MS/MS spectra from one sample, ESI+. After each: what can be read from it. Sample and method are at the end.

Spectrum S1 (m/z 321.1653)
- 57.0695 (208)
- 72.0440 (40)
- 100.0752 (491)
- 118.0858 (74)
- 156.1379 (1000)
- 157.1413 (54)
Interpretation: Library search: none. Tentative formulas, best first: C13H25N2O7+ (score 0.19, explains 88%); C14H29N2O2S2+ (score 0.13, explains 88%). Small ions: 156.1379 C9H18NO+, 118.0858 C5H12NO2+, 100.0752 C5H10NO+, 57.0695 C4H9+. Retention 9.8 min.

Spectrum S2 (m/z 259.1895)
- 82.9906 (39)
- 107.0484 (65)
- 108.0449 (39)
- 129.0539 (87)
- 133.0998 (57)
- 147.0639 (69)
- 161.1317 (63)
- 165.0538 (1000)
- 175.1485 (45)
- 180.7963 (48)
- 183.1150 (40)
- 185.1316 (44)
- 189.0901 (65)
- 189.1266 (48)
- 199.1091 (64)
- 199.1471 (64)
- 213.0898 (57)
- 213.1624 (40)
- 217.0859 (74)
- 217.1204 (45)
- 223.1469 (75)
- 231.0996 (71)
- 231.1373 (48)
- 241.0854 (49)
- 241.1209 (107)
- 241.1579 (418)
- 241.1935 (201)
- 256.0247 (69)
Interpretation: Likely magnesium adduct ion: MgC16H27O+. Estimated probability 0.58. Retention 9.7 min.

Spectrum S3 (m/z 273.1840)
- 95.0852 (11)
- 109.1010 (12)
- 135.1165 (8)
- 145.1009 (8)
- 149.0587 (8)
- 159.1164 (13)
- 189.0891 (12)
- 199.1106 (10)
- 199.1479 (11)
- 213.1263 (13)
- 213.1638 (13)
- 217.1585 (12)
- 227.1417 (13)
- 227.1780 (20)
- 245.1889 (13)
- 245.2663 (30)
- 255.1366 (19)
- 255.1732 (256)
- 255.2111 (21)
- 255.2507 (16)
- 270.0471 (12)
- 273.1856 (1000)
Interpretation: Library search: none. Tentative formulas, best first: C18H25O2+ (score 0.93, explains 59%). Assuming C18H25O2+: main product ions: 255.1732 C18H23O+, 245.1889 C17H25O+, 227.1780 C17H23+, 227.1417 C16H19O+, 217.1585 C15H21O+, 213.1263 C15H17O+, 199.1479 C15H19+, 199.1106 C14H15O+, 159.1164 C12H15+, 109.1010 C8H13+, 95.0852 C7H11+. Neutral losses: H2O to 255.1732. Retention 9.7 min.

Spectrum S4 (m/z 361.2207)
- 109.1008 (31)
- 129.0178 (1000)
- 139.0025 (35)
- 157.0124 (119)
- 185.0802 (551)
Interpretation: Likely Tributyl citrate, CCCCOC(=O)CC(O)(CC(=O)OCCCC)C(=O)OCCCC (C18H32O7, [M+H]+). Likely class: Carboxylic acids and derivatives. Estimated probability 0.80. Retention 9.7 min.
Structure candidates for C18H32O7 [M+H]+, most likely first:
- 0.80 Tributyl citrate, CCCCOC(=O)CC(O)(CC(=O)OCCCC)C(=O)OCCCC
- 0.05 tris(2-methylpropyl) 2-hydroxypropane-1,2,3-tricarboxylate, CC(C)COC(=O)CC(O)(CC(=O)OCC(C)C)C(=O)OCC(C)C
- 0.15 other
Assigned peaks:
- 129.0178 = C5H5O4+
- 157.0124 = C6H5O5+
- 185.0802 = C9H13O4+

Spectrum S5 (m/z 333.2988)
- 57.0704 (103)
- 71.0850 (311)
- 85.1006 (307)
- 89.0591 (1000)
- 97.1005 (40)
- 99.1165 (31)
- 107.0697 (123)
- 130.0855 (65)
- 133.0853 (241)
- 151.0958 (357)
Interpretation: [M+H]+ of C19H40O4; a weak lead is 2-[2-(2-tridecoxyethoxy)ethoxy]ethanol, CCCCCCCCCCCCCOCCOCCOCCO or something close to it. Likely class: Organooxygen compounds. Estimated probability 0.62. Retention 10.5 min.
Structure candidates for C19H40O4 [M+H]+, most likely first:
- 0.62 2-[2-(2-tridecoxyethoxy)ethoxy]ethanol, CCCCCCCCCCCCCOCCOCCOCCO
- 0.04 2-[2-[2-(11-methyldodecoxy)ethoxy]ethoxy]ethanol, CC(C)CCCCCCCCCCOCCOCCOCCO
- 0.34 other
Assigned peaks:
- 57.0704 = C4H9+
- 71.0850 = C5H11+
- 85.1006 = C6H13+
- 107.0697 = C4H11O3+
- 151.0958 = C6H15O4+

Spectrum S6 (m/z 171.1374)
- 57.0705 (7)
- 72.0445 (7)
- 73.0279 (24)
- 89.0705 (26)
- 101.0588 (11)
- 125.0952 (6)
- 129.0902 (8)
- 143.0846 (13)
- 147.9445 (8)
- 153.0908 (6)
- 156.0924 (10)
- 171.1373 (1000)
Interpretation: Likely formula C10H18O2 ([M+H]+, ion C10H19O2+). Retention 10.6 min.

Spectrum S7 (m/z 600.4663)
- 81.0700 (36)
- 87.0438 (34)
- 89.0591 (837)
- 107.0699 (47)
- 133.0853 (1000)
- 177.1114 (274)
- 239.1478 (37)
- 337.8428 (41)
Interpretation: [M+NH4]+ of C30H62O10; probably Polidocanol, CCCCCCCCCCCCOCCOCCOCCOCCOCCOCCOCCOCCOCCO or a near isomer. Likely class: Organooxygen compounds. Estimated probability 0.84. Retention 10.0 min.
Structure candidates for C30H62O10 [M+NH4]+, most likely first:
- 0.84 Polidocanol, CCCCCCCCCCCCOCCOCCOCCOCCOCCOCCOCCOCCOCCO
- 0.16 other
Assigned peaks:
- 89.0591 = C4H9O2+
- 107.0699 = C4H11O3+
- 133.0853 = C6H13O3+
- 177.1114 = C8H17O4+

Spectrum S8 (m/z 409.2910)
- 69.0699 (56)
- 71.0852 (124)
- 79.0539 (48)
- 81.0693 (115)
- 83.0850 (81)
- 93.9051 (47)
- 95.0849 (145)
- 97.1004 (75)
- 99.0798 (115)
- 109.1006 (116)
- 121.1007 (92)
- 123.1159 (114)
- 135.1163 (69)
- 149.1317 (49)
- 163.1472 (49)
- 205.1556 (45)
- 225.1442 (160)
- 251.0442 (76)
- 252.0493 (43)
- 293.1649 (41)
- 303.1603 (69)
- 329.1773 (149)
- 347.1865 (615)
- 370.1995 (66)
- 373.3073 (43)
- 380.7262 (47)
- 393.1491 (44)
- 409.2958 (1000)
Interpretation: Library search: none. No formula scored well. Small ions: 163.1472 C12H19+, 149.1317 C11H17+, 135.1163 C10H15+, 123.1159 C9H15+, 121.1007 C9H13+, 109.1006 C8H13+, 99.0798 C6H11O+, 97.1004 C7H13+, 95.0849 C7H11+, 83.0850 C6H11+, 81.0693 C6H9+, 79.0539 C6H7+, 71.0852 C5H11+, 69.0699 C5H9+. Retention 10.3 min.

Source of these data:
Source given for the study: environmental samples
MS platform: LTQ Orbitrap Elite
Study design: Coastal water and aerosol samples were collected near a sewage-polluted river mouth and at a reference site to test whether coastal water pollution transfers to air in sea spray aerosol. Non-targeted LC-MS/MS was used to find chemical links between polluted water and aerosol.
Material: sea spray aerosol on filter
Study: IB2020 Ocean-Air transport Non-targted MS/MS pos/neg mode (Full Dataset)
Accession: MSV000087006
